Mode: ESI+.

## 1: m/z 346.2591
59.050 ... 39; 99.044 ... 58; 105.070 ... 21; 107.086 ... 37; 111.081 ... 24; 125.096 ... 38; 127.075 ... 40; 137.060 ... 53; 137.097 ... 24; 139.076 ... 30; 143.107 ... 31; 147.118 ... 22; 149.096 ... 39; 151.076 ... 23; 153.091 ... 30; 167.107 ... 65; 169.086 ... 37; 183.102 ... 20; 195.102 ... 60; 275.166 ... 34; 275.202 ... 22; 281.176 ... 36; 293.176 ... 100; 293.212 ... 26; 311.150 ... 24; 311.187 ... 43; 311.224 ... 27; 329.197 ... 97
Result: C18H36NO5+; most likely C18H32O5 as [M+NH4]+. No structure assigned. (p = 0.82). Elutes at 189 s.
Peak formulas, by exact mass: 293.212 = C18H29O3+ (loss of 2 H2O + NH3) | 275.202 = C18H27O2+ (loss of H9NO3) | 183.102 = C10H15O3+ (loss of C8H21NO2) | 169.086 = C9H13O3+ (loss of C9H23NO2) | 167.107 = C10H15O2+ (loss of C8H21NO3) | 153.091 = C9H13O2+ (loss of C9H23NO3) | 151.076 = C9H11O2+ (loss of C9H25NO3) | 149.096 = C10H13O+ (loss of C8H23NO4) | 147.118 = C11H15+ (loss of C7H21NO5) | 143.107 = C8H15O2+ | 139.076 = C8H11O2+ | 137.097 = C9H13O+ | 137.060 = C8H9O2+ | 127.075 = C7H11O2+ | 125.096 = C8H13O+ | 111.081 = C7H11O+ | 107.086 = C8H11+ | 105.070 = C8H9+ | 99.044 = C5H7O2+ | 59.050 = C3H7O+

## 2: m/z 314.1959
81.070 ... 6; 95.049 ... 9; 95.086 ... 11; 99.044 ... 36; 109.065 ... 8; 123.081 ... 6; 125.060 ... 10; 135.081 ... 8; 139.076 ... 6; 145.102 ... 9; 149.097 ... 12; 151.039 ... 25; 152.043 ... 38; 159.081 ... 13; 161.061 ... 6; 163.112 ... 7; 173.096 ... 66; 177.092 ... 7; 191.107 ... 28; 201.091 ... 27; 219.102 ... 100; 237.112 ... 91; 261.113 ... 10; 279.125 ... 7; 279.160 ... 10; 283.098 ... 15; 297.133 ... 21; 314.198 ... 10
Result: Precursor loses H2O + NH3 to 279.160. By mass alone: 163.112 C11H15O+, 145.102 C11H13+, 139.076 C8H11O2+, 135.081 C9H11O+, 125.060 C7H9O2+, 99.044 C5H7O2+, 95.086 C7H11+, 95.049 C6H7O+, 81.070 C6H9+. No formula scored well. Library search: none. Elutes at 184 s.

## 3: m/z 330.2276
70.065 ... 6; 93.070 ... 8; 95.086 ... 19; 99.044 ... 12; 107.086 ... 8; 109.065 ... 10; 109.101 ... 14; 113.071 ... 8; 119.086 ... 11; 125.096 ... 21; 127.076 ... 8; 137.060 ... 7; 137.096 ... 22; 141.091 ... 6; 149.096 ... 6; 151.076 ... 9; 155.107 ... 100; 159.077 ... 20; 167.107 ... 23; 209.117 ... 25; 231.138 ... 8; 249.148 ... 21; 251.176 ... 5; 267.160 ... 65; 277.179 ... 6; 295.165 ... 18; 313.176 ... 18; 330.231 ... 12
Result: C17H32NO5+; most likely C17H28O5 as [M+NH4]+. No structure assigned. (p = 0.85). Elutes at 180 s.
Structure candidates for C17H28O5 [M+NH4]+, most likely first: Arteether, CCOC1OC2OC3(C)CCC4C(C)CCC(C1C)C24OO3 0.15 | other 0.85
Peak formulas, by exact mass: 330.231 = precursor | 277.179 = C17H25O3+ (loss of 2 H2O + NH3) | 267.160 = C15H23O4+ (loss of C2H9NO) | 231.138 = C15H19O2+ (loss of C2H13NO3) | 167.107 = C10H15O2+ (loss of C7H17NO3) | 155.107 = C9H15O2+ (loss of C8H17NO3) | 151.076 = C9H11O2+ (loss of C8H21NO3) | 149.096 = C10H13O+ (loss of C7H19NO4) | 141.091 = C8H13O2+ (loss of C9H19NO3) | 137.096 = C9H13O+ (loss of C8H19NO4) | 137.060 = C8H9O2+ (loss of C9H23NO3) | 127.076 = C7H11O2+ | 125.096 = C8H13O+ | 119.086 = C9H11+ | 109.101 = C8H13+ | 109.065 = C7H9O+ | 107.086 = C8H11+ | 99.044 = C5H7O2+ | 95.086 = C7H11+ | 93.070 = C7H9+

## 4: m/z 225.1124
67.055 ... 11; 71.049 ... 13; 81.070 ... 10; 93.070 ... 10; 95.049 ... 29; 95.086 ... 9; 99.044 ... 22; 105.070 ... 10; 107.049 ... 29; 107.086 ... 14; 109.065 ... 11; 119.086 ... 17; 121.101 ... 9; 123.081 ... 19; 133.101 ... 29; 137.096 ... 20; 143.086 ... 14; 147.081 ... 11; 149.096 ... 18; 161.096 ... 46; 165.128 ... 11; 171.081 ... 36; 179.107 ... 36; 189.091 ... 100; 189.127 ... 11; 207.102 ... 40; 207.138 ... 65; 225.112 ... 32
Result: C12H17O4+; most likely C12H16O4 as [M+H]+. No structure assigned. (p = 0.82). Elutes at 179 s.
Peak formulas, by exact mass: 225.112 = precursor | 207.102 = C12H15O3+ (loss of H2O) | 189.091 = C12H13O2+ (loss of 2 H2O) | 179.107 = C11H15O2+ (loss of CH2O2) | 171.081 = C12H11O+ (loss of 3 H2O) | 161.096 = C11H13O+ (loss of CH2O2 + H2O) | 149.096 = C10H13O+ (loss of C2H4O3) | 147.081 = C10H11O+ (loss of C2H6O3) | 143.086 = C11H11+ (loss of CH6O4) | 137.096 = C9H13O+ (loss of C3H4O3) | 133.101 = C10H13+ (loss of C2H4O4) | 121.101 = C9H13+ (loss of C3H4O4) | 119.086 = C9H11+ (loss of C3H6O4) | 109.065 = C7H9O+ (loss of C5H8O3) | 107.086 = C8H11+ (loss of C4H6O4) | 107.049 = C7H7O+ (loss of C5H10O3) | 105.070 = C8H9+ (loss of C4H8O4) | 99.044 = C5H7O2+ (loss of C7H10O2) | 95.086 = C7H11+ (loss of C5H6O4) | 95.049 = C6H7O+ (loss of C6H10O3) | 93.070 = C7H9+ (loss of C5H8O4) | 81.070 = C6H9+ (loss of C6H8O4) | 71.049 = C4H7O+ (loss of C8H10O3) | 67.055 = C5H7+ (loss of C7H10O4)

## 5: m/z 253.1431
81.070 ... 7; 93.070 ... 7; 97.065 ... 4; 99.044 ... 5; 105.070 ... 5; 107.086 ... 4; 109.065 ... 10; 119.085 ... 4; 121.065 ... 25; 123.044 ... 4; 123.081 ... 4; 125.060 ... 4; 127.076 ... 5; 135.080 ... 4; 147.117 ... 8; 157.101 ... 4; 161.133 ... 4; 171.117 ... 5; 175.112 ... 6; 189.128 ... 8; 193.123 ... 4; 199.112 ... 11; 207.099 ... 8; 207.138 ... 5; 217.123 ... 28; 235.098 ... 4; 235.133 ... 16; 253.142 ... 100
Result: Precursor loses H2O to 235.133, 2 H2O to 217.123, 3 H2O to 199.112, CH2O2 + H2O to 189.128. Candidate ion formulas, none certain: C14H21O4+ 0.87. The first would be C14H20O4 as [M+H]+. Assuming C14H21O4+: peaks explained: 235.133 C14H19O3+, 217.123 C14H17O2+, 207.138 C13H19O2+, 199.112 C14H15O+, 193.123 C12H17O2+, 189.128 C13H17O+, 175.112 C12H15O+, 171.117 C13H15+, 161.133 C12H17+, 157.101 C12H13+, 147.117 C11H15+, 135.080 C9H11O+, 127.076 C7H11O2+, 125.060 C7H9O2+, 123.044 C7H7O2+, 121.065 C8H9O+, 119.085 C9H11+, 109.065 C7H9O+, 107.086 C8H11+, 105.070 C8H9+, 99.044 C5H7O2+, 97.065 C6H9O+, 93.070 C7H9+, 81.070 C6H9+. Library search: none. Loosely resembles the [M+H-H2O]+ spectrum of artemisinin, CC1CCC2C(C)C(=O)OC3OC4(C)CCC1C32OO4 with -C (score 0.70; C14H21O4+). Elutes at 166 s.

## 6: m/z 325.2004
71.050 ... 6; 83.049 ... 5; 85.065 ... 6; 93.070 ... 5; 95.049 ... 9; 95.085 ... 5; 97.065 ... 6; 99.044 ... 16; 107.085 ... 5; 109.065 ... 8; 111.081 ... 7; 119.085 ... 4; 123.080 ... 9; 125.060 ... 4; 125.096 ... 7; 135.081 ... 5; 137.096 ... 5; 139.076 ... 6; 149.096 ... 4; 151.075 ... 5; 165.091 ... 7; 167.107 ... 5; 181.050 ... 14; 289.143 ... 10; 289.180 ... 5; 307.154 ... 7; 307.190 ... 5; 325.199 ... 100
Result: Precursor loses H2O to 307.190, 2 H2O to 289.180. By mass alone: 165.091 C10H13O2+, 149.096 C10H13O+, 139.076 C8H11O2+, 137.096 C9H13O+, 135.081 C9H11O+, 125.096 C8H13O+, 125.060 C7H9O2+, 119.085 C9H11+, 111.081 C7H11O+, 109.065 C7H9O+, 107.085 C8H11+, 99.044 C5H7O2+, 97.065 C6H9O+, 95.085 C7H11+, 95.049 C6H7O+, 93.070 C7H9+, 85.065 C5H9O+, 83.049 C5H7O+, 71.050 C4H7O+. No formula scored well. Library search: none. Elutes at 181 s.

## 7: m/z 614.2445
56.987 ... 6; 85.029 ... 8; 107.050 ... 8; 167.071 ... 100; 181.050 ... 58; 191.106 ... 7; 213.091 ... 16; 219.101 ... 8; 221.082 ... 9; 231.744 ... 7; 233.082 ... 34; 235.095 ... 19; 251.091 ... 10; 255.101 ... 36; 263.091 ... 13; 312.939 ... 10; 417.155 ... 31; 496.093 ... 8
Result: [M+NH4]+ of C28H36O14; a weak lead is COc1cc(C(=O)C2COC(c3cc(OC)c(OC4OC(CO)C(O)C(O)C4O)c(OC)c3)C2CO)cc(OC)c1O or something close to it. Likely class: Lignan glycosides. (p = 0.51). Elutes at 165 s.
Peak formulas, by exact mass: 417.155 = C22H25O8+ (loss of C6H15NO6) | 255.101 = C16H15O3+ | 251.091 = C13H15O5+ | 233.082 = C13H13O4+ | 213.091 = C14H13O2+ | 191.106 = C12H15O2+ | 181.050 = C9H9O4+ | 167.071 = C9H11O3+ | 107.050 = C7H7O+ | 85.029 = C4H5O2+

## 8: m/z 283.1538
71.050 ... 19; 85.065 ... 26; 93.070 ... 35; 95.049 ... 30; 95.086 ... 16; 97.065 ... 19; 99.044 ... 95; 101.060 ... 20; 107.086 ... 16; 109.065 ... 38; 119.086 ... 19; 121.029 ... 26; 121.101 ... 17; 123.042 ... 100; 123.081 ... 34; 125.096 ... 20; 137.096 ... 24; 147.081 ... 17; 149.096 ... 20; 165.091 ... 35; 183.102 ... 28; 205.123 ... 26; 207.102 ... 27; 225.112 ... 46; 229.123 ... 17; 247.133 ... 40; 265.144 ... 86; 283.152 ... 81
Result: Precursor loses H2O to 265.144, 2 H2O to 247.133, C6H10O4 to 137.096, C6H10O5 to 121.101. By mass alone: 165.091 C10H13O2+, 149.096 C10H13O+, 137.096 C9H13O+, 125.096 C8H13O+, 121.101 C9H13+, 119.086 C9H11+, 109.065 C7H9O+, 107.086 C8H11+, 101.060 C5H9O2+, 99.044 C5H7O2+, 97.065 C6H9O+, 95.086 C7H11+, 95.049 C6H7O+, 93.070 C7H9+, 85.065 C5H9O+, 71.050 C4H7O+. No formula scored well. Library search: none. Elutes at 163 s.

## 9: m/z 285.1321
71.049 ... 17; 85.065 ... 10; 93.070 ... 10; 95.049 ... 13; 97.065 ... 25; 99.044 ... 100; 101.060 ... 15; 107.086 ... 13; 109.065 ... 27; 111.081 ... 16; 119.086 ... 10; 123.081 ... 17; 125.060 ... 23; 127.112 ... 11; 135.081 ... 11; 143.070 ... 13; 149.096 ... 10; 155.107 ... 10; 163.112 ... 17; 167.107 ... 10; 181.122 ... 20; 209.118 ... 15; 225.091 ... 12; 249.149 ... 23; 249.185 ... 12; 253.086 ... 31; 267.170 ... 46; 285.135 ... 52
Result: Ion formula probably C14H21O6+. (p = 0.73). Elutes at 168 s.
Peak formulas, by exact mass: 285.135 = precursor | 209.118 = C12H17O3+ (loss of C2H4O3) | 181.122 = C11H17O2+ (loss of C3H4O4) | 167.107 = C10H15O2+ (loss of C4H6O4) | 163.112 = C11H15O+ (loss of C3H6O5) | 155.107 = C9H15O2+ (loss of C5H6O4) | 149.096 = C10H13O+ (loss of C4H8O5) | 143.070 = C7H11O3+ (loss of C7H10O3) | 135.081 = C9H11O+ (loss of C5H10O5) | 127.112 = C8H15O+ (loss of C6H6O5) | 125.060 = C7H9O2+ (loss of C7H12O4) | 119.086 = C9H11+ (loss of C5H10O6) | 111.081 = C7H11O+ (loss of C7H10O5) | 109.065 = C7H9O+ (loss of C7H12O5) | 107.086 = C8H11+ (loss of C6H10O6) | 101.060 = C5H9O2+ (loss of C9H12O4) | 99.044 = C5H7O2+ (loss of C9H14O4) | 97.065 = C6H9O+ (loss of C8H12O5) | 95.049 = C6H7O+ (loss of C8H14O5) | 93.070 = C7H9+ (loss of C7H12O6) | 85.065 = C5H9O+ | 71.049 = C4H7O+

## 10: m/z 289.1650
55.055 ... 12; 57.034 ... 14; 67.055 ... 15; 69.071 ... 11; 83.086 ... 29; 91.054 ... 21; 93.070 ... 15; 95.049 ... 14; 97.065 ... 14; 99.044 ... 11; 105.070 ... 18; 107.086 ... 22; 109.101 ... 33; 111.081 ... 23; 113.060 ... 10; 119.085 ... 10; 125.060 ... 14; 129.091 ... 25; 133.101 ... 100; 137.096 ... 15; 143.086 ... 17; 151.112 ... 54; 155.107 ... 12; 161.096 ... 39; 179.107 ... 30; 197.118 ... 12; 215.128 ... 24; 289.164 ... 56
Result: A weak lead: MG 11:2;O2, C14H24O6, [M+H]+. (p = 0.55). Elutes at 171 s.
Peak formulas, by exact mass: 289.164 = precursor | 215.128 = C11H19O4+ (loss of C3H6O2) | 197.118 = C11H17O3+ (loss of C3H8O3) | 179.107 = C11H15O2+ (loss of C3H10O4) | 161.096 = C11H13O+ (loss of C3H12O5) | 155.107 = C9H15O2+ (loss of C5H10O4) | 151.112 = C10H15O+ (loss of C4H10O5) | 143.086 = C11H11+ (loss of C3H14O6) | 137.096 = C9H13O+ (loss of C5H12O5) | 133.101 = C10H13+ (loss of C4H12O6) | 129.091 = C7H13O2+ (loss of C7H12O4) | 125.060 = C7H9O2+ (loss of C7H16O4) | 119.085 = C9H11+ (loss of C5H14O6) | 113.060 = C6H9O2+ (loss of C8H16O4) | 111.081 = C7H11O+ (loss of C7H14O5) | 109.101 = C8H13+ (loss of C6H12O6) | 107.086 = C8H11+ (loss of C6H14O6) | 105.070 = C8H9+ (loss of C6H16O6) | 99.044 = C5H7O2+ (loss of C9H18O4) | 97.065 = C6H9O+ (loss of C8H16O5) | 95.049 = C6H7O+ (loss of C8H18O5) | 93.070 = C7H9+ (loss of C7H16O6) | 91.054 = C7H7+ (loss of C7H18O6) | 83.086 = C6H11+ | 69.071 = C5H9+ | 67.055 = C5H7+ | 57.034 = C3H5O+ | 55.055 = C4H7+

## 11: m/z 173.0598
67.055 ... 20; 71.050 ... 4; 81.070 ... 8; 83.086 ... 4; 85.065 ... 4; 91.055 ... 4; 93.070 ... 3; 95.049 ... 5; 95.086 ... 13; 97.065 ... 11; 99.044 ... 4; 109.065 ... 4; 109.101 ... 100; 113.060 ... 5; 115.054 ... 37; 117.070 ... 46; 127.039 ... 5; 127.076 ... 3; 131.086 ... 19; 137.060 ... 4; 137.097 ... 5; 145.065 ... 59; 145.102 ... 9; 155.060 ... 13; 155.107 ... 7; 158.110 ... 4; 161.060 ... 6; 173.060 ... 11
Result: Composition C11H9O2+; not identified further. Elutes at 176 s.

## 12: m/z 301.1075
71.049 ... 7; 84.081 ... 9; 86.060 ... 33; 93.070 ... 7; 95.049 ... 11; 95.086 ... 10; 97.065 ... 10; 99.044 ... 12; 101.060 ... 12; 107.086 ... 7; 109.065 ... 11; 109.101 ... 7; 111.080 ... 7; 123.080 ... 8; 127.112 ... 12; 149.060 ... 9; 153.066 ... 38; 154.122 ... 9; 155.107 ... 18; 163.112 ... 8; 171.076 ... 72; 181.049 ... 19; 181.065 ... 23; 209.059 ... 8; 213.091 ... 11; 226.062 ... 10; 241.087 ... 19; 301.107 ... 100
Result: Precursor loses C2H4O2 to 241.087. By mass alone: 171.076 C7H11N2O3+, 163.112 C11H15O+, 153.066 C7H9N2O2+, 111.080 C7H11O+, 109.065 C7H9O+, 107.086 C8H11+, 101.060 C5H9O2+, 99.044 C5H7O2+, 97.065 C6H9O+, 95.086 C7H11+, 95.049 C6H7O+, 93.070 C7H9+, 86.060 C4H8NO+, 84.081 C5H10N+, 71.049 C4H7O+. No formula scored well. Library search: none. Elutes at 164 s.

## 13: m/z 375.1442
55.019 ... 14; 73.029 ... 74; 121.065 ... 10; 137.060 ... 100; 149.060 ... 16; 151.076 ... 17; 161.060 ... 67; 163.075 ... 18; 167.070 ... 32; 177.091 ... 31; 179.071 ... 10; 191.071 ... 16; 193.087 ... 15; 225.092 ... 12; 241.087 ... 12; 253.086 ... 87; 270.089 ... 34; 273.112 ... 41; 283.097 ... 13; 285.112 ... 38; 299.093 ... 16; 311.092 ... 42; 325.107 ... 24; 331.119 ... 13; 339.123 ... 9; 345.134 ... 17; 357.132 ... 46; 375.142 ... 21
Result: [M+H]+ of C20H22O7; a weak lead is COc1cc(C2Oc3c(OC)cc(C(=O)CCO)cc3C2CO)ccc1O or something close to it. (p = 0.51). Elutes at 183 s.
Structure candidates for C20H22O7 [M+H]+, most likely first: COc1cc(C2Oc3c(OC)cc(C(=O)CCO)cc3C2CO)ccc1O 0.36 | other 0.64
Peak formulas, by exact mass: 375.142 = precursor | 345.134 = C19H21O6+ (loss of CH2O) | 339.123 = C20H19O5+ (loss of 2 H2O) | 325.107 = C19H17O5+ (loss of CH6O2) | 311.092 = C18H15O5+ (loss of C2H8O2) | 285.112 = C17H17O4+ (loss of C3H6O3) | 283.097 = C17H15O4+ (loss of C3H8O3) | 273.112 = C16H17O4+ (loss of C4H6O3) | 270.089 = C16H14O4+• | 253.086 = C16H13O3+ (loss of C4H10O4) | 241.087 = C15H13O3+ (loss of C5H10O4) | 225.092 = C15H13O2+ (loss of C5H10O5) | 193.087 = C11H13O3+ (loss of C9H10O4) | 191.071 = C11H11O3+ (loss of C9H12O4) | 179.071 = C10H11O3+ (loss of C10H12O4) | 177.091 = C11H13O2+ (loss of C9H10O5) | 167.070 = C9H11O3+ | 163.075 = C10H11O2+ | 161.060 = C10H9O2+ | 151.076 = C9H11O2+ | 149.060 = C9H9O2+ | 137.060 = C8H9O2+ | 121.065 = C8H9O+ | 73.029 = C3H5O2+ | 55.019 = C3H3O+

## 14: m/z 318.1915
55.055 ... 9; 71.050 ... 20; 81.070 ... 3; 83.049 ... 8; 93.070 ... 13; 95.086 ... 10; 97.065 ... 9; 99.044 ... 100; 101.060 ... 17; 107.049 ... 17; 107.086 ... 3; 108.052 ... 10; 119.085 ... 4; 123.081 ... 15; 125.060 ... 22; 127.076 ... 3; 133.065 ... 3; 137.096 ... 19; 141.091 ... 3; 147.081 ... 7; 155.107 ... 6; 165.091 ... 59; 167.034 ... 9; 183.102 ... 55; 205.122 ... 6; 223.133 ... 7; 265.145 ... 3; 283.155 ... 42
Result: C15H28NO6+; most likely C15H24O6 as [M+NH4]+. No structure assigned. (p = 0.89). Elutes at 180 s.
Peak formulas, by exact mass: 283.155 = C15H23O5+ (loss of H2O + NH3) | 223.133 = C13H19O3+ (loss of C2H9NO3) | 205.122 = C13H17O2+ (loss of C2H11NO4) | 183.102 = C10H15O3+ (loss of C5H13NO3) | 167.034 = C8H7O4+ (loss of C7H21NO2) | 165.091 = C10H13O2+ (loss of C5H15NO4) | 155.107 = C9H15O2+ (loss of C6H13NO4) | 147.081 = C10H11O+ (loss of C5H17NO5) | 137.096 = C9H13O+ (loss of C6H15NO5) | 125.060 = C7H9O2+ (loss of C8H19NO4) | 119.085 = C9H11+ (loss of C6H17NO6) | 107.049 = C7H7O+ | 101.060 = C5H9O2+ | 99.044 = C5H7O2+ | 97.065 = C6H9O+ | 95.086 = C7H11+ | 93.070 = C7H9+ | 83.049 = C5H7O+ | 71.050 = C4H7O+ | 55.055 = C4H7+

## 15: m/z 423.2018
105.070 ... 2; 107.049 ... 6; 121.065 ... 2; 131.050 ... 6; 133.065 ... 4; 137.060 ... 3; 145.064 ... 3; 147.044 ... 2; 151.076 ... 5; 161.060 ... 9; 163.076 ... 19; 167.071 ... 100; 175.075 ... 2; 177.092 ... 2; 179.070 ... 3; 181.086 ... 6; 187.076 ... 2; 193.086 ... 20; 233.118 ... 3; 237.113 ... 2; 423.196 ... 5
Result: [M+H]+ of C22H30O8; best candidate, uncertain: 5,5'-Dimethoxysecoisolariciresinol, COc1cc(CC(CO)C(CO)Cc2cc(OC)c(O)c(OC)c2)cc(OC)c1O. Likely class: Dibenzylbutane lignans. (p = 0.56). Elutes at 173 s.
Structure candidates for C22H30O8 [M+H]+, most likely first: 5,5'-Dimethoxysecoisolariciresinol, COc1cc(CC(CO)C(CO)Cc2cc(OC)c(O)c(OC)c2)cc(OC)c1O 0.56 | COc1cc(CC(O)C(O)CC(O)CCc2cc(OC)c(O)c(OC)c2)ccc1O 0.04 | other 0.40
Peak formulas, by exact mass: 193.086 = C11H13O3+ | 181.086 = C10H13O3+ | 167.071 = C9H11O3+ | 163.076 = C10H11O2+ | 161.060 = C10H9O2+ | 151.076 = C9H11O2+ | 133.065 = C9H9O+ | 131.050 = C9H7O+ | 107.049 = C7H7O+

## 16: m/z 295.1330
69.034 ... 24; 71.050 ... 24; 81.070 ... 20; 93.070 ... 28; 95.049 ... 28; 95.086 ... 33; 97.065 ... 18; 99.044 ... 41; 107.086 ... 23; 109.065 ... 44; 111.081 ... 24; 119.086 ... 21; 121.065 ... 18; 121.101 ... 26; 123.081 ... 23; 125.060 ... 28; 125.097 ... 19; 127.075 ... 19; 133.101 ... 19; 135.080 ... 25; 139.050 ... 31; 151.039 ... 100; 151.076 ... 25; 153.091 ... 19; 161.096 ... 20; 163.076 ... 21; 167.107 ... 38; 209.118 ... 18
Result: Composition C19H19O3+; not identified further. This scan alone may not settle the call. (p = 0.97). Elutes at 173 s.
Peak formulas, by exact mass: 163.076 = C10H11O2+ (loss of C9H8O) | 161.096 = C11H13O+ (loss of C8H6O2) | 153.091 = C9H13O2+ (loss of C10H6O) | 151.076 = C9H11O2+ (loss of C10H8O) | 151.039 = C8H7O3+ (loss of C11H12) | 135.080 = C9H11O+ (loss of C10H8O2) | 133.101 = C10H13+ (loss of C9H6O3) | 127.075 = C7H11O2+ (loss of C12H8O) | 125.097 = C8H13O+ (loss of C11H6O2) | 125.060 = C7H9O2+ (loss of C12H10O) | 121.101 = C9H13+ (loss of C10H6O3) | 121.065 = C8H9O+ (loss of C11H10O2) | 119.086 = C9H11+ (loss of C10H8O3) | 111.081 = C7H11O+ (loss of C12H8O2) | 109.065 = C7H9O+ (loss of C12H10O2) | 107.086 = C8H11+ (loss of C11H8O3) | 99.044 = C5H7O2+ (loss of C14H12O) | 97.065 = C6H9O+ (loss of C13H10O2) | 95.086 = C7H11+ | 95.049 = C6H7O+ | 93.070 = C7H9+ | 81.070 = C6H9+ | 71.050 = C4H7O+ | 69.034 = C4H5O+

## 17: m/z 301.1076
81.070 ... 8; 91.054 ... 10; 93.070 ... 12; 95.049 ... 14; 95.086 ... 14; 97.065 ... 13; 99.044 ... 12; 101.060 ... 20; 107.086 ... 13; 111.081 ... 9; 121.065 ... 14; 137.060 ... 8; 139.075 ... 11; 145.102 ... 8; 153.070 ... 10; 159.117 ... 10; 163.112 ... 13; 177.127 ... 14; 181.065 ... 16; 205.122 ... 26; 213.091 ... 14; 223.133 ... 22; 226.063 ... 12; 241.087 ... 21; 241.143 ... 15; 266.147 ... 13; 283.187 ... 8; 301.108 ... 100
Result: Composition C17H17O5+; not identified further. (p = 0.95). Elutes at 191 s.
Peak formulas, by exact mass: 301.108 = precursor | 241.087 = C15H13O3+ (loss of C2H4O2) | 226.063 = C14H10O3+• | 213.091 = C14H13O2+ (loss of C3H4O3) | 181.065 = C13H9O+ (loss of C4H8O4) | 153.070 = C12H9+ (loss of C5H8O5) | 145.102 = C11H13+ (loss of C6H4O5) | 139.075 = C8H11O2+ (loss of C9H6O3) | 137.060 = C8H9O2+ (loss of C9H8O3) | 121.065 = C8H9O+ (loss of C9H8O4) | 111.081 = C7H11O+ (loss of C10H6O4) | 107.086 = C8H11+ (loss of C9H6O5) | 101.060 = C5H9O2+ | 99.044 = C5H7O2+ | 97.065 = C6H9O+ | 95.086 = C7H11+ | 95.049 = C6H7O+ | 93.070 = C7H9+ | 91.054 = C7H7+ | 81.070 = C6H9+

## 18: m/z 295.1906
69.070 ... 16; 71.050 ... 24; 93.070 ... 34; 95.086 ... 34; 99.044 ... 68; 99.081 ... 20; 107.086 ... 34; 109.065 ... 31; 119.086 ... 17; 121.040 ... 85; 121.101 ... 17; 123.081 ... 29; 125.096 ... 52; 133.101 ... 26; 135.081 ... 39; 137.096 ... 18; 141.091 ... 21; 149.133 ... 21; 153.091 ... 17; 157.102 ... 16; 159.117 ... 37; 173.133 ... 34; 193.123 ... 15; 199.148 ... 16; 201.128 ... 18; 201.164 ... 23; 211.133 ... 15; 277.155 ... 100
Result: C17H27O4+; most likely C17H26O4 as [M+H]+. No structure assigned. (p = 0.75). Elutes at 182 s.
Peak formulas, by exact mass: 211.133 = C12H19O3+ (loss of C5H8O) | 201.164 = C15H21+ (loss of C2H6O4) | 201.128 = C14H17O+ (loss of C3H10O3) | 199.148 = C15H19+ (loss of C2H8O4) | 193.123 = C12H17O2+ (loss of C5H10O2) | 173.133 = C13H17+ (loss of C4H10O4) | 159.117 = C12H15+ (loss of C5H12O4) | 157.102 = C12H13+ (loss of C5H14O4) | 153.091 = C9H13O2+ (loss of C8H14O2) | 149.133 = C11H17+ (loss of C6H10O4) | 141.091 = C8H13O2+ (loss of C9H14O2) | 137.096 = C9H13O+ (loss of C8H14O3) | 135.081 = C9H11O+ (loss of C8H16O3) | 133.101 = C10H13+ (loss of C7H14O4) | 125.096 = C8H13O+ (loss of C9H14O3) | 121.101 = C9H13+ (loss of C8H14O4) | 119.086 = C9H11+ (loss of C8H16O4) | 109.065 = C7H9O+ (loss of C10H18O3) | 107.086 = C8H11+ (loss of C9H16O4) | 99.081 = C6H11O+ (loss of C11H16O3) | 99.044 = C5H7O2+ (loss of C12H20O2) | 95.086 = C7H11+ | 93.070 = C7H9+ | 71.050 = C4H7O+ | 69.070 = C5H9+

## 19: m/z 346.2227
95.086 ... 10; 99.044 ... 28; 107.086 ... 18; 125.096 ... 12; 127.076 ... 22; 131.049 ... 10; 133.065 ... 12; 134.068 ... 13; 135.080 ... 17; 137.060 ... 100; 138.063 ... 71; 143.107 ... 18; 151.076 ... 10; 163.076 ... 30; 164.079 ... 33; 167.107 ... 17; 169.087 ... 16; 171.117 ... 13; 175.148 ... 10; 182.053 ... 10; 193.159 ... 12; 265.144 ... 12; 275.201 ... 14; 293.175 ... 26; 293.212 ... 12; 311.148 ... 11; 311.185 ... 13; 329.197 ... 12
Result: C17H32NO6+; most likely C17H28O6 as [M+NH4]+. No structure assigned. This scan alone may not settle the call. (p = 0.71). Elutes at 186 s.
Peak formulas, by exact mass: 329.197 = C17H29O6+ (loss of NH3) | 311.185 = C17H27O5+ (loss of H2O + NH3) | 293.175 = C17H25O4+ (loss of 2 H2O + NH3) | 265.144 = C15H21O4+ (loss of C2H11NO2) | 193.159 = C13H21O+ (loss of C4H11NO5) | 175.148 = C13H19+ (loss of C4H13NO6) | 171.117 = C13H15+ (loss of C4H17NO6) | 169.087 = C9H13O3+ (loss of C8H19NO3) | 167.107 = C10H15O2+ (loss of C7H17NO4) | 163.076 = C10H11O2+ (loss of C7H21NO4) | 151.076 = C9H11O2+ (loss of C8H21NO4) | 143.107 = C8H15O2+ | 137.060 = C8H9O2+ | 135.080 = C9H11O+ | 133.065 = C9H9O+ | 131.049 = C9H7O+ | 127.076 = C7H11O2+ | 125.096 = C8H13O+ | 107.086 = C8H11+ | 99.044 = C5H7O2+ | 95.086 = C7H11+

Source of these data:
Organism: Homo sapiens
Mass spectrometer: Q Exactive
Study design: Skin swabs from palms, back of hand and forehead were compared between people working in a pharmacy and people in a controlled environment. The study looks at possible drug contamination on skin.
This injection: material: skin swab
Dataset: Pharm vs Control Skin study
Keywords: Skin, Metabolomics, Drugs
MassIVE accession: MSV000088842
